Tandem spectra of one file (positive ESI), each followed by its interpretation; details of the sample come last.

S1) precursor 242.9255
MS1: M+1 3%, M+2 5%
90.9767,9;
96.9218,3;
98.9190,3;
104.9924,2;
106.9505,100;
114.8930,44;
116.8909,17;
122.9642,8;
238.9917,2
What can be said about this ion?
Likely inorganic or metal-containing ion. Estimated probability 0.80. RT = 53 s CE 35.

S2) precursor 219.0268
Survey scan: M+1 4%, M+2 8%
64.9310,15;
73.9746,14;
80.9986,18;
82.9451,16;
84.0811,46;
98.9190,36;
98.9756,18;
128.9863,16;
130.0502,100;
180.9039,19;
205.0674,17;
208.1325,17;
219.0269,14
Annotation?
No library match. No formula scored well. Small ions: 130.0502 C5H8NO3+. RT = 58 s CE 35.

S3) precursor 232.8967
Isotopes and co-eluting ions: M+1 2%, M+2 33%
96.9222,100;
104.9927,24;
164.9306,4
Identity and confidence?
Probably not a sample metabolite as such: salt cluster ion, C2O2ClF3Na2K+. Estimated probability 0.96. RT = 56 s CE 35.

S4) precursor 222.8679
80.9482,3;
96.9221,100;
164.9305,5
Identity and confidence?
Likely inorganic or metal-containing ion. Estimated probability 0.80. RT = 52 s CE 35.

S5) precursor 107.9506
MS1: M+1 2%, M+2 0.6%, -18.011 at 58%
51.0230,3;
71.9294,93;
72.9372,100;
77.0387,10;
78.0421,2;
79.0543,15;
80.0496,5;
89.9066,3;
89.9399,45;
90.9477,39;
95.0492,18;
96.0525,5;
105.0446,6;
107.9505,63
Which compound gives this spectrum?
Likely inorganic or metal-containing ion. Estimated probability 0.80. RT = 41 s CE 35.

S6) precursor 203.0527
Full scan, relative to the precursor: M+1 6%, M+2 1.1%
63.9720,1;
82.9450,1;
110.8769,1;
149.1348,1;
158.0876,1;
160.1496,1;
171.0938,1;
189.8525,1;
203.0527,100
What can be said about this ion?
Tentative composition C6H12NaO6+. A better scan would help confirm this. RT = 52 s CE 35.

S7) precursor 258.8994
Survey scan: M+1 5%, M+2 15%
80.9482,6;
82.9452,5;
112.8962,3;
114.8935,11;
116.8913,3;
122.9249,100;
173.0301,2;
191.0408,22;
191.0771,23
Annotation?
Likely inorganic or metal-containing ion. Estimated probability 0.80. RT = 51 s CE 35.

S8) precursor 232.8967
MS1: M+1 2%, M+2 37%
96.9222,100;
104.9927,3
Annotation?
Probably not a sample metabolite as such: salt cluster ion, C2H2O4ClNa3K+. Estimated probability 0.97. RT = 53 s CE 35.

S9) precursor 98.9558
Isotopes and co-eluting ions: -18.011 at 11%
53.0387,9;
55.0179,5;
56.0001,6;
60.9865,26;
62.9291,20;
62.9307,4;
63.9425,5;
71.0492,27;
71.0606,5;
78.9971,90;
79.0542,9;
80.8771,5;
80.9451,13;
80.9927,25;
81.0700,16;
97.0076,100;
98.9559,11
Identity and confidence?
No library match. No formula scored well. Losses from the precursor: H2O to 80.9451. RT = 41 s CE 35.

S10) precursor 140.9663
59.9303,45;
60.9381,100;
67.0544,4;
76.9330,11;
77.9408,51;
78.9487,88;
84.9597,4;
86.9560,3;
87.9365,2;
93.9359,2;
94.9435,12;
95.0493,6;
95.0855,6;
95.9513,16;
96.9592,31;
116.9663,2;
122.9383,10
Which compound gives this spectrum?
Likely inorganic or metal-containing ion. Estimated probability 0.80. RT = 41 s CE 35.

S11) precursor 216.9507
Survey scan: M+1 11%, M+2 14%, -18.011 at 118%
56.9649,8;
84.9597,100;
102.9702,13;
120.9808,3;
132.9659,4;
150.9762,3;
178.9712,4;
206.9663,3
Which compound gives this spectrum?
Likely inorganic or metal-containing ion. Estimated probability 0.80. RT = 43 s CE 35.

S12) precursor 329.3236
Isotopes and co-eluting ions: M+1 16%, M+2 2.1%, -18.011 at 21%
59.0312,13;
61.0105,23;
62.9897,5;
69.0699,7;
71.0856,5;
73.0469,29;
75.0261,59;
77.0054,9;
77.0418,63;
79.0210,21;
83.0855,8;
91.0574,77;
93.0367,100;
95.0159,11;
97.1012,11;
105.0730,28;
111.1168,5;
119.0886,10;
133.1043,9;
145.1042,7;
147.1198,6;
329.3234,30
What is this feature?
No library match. No formula scored well. Small ions: 111.1168 C8H15+, 97.1012 C7H13+, 83.0855 C6H11+, 71.0856 C5H11+, 69.0699 C5H9+. RT = 41 s CE 35.

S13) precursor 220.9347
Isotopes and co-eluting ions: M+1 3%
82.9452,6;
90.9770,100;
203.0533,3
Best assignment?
Likely inorganic or metal-containing ion. Estimated probability 0.65. RT = 50 s CE 35.

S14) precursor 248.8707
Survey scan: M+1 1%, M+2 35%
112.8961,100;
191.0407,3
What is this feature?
Likely inorganic or metal-containing ion. Estimated probability 0.80. RT = 54 s CE 35.

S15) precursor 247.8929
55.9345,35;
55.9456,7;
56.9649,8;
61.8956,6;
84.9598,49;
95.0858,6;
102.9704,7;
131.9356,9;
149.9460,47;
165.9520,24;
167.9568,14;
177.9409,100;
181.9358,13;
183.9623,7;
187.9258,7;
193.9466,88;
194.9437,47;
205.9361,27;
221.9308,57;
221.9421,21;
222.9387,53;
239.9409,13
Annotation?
Likely inorganic or metal-containing ion. Estimated probability 0.65. RT = 42 s CE 35.

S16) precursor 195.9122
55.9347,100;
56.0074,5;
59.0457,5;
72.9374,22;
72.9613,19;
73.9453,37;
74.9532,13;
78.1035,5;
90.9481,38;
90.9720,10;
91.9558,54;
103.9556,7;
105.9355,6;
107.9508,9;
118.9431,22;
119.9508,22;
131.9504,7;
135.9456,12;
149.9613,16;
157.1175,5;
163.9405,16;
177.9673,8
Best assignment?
Likely inorganic or metal-containing ion. Estimated probability 0.80. RT = 41 s CE 35.

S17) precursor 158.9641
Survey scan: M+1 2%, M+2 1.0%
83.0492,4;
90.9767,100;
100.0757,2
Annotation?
Likely inorganic or metal-containing ion. Estimated probability 0.65. RT = 54 s CE 35.

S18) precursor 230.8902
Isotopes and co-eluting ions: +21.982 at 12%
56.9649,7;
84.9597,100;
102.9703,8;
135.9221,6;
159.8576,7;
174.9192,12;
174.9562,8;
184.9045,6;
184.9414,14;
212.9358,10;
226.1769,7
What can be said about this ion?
Likely inorganic or metal-containing ion. Estimated probability 0.65. RT = 42 s CE 35.

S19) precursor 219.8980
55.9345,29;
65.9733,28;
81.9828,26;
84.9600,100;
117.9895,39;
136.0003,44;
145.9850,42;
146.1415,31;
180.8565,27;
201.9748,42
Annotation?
Likely inorganic or metal-containing ion. Estimated probability 0.65. The spectrum may be mixed. RT = 42 s CE 35.

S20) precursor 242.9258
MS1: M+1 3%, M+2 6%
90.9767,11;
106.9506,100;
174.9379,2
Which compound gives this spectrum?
Likely inorganic or metal-containing ion. Estimated probability 0.80. RT = 47 s CE 35.

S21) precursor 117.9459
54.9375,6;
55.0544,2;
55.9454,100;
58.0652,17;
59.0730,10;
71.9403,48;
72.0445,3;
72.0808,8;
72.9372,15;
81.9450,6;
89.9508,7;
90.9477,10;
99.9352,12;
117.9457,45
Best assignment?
Likely inorganic or metal-containing ion. Estimated probability 0.80. The spectrum may be mixed. RT = 42 s CE 35.

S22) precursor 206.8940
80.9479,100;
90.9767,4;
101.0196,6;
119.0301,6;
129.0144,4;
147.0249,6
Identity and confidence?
Probably not a sample metabolite as such: salt cluster ion, CHO2Cl2Na4+. A better scan would help confirm this. Estimated probability 0.95. The spectrum may be mixed. RT = 55 s CE 35.

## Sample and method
Mass spectrometer: Thermo Orbitrap ID-X tribrid
This injection: run type: pooled QC; chromatography: Reversed phase; Thermo Accucore C18 (100 2.1mm, 2.6um); material: Blood (plasma)
Study: Metabolomics of COVID patients
Repository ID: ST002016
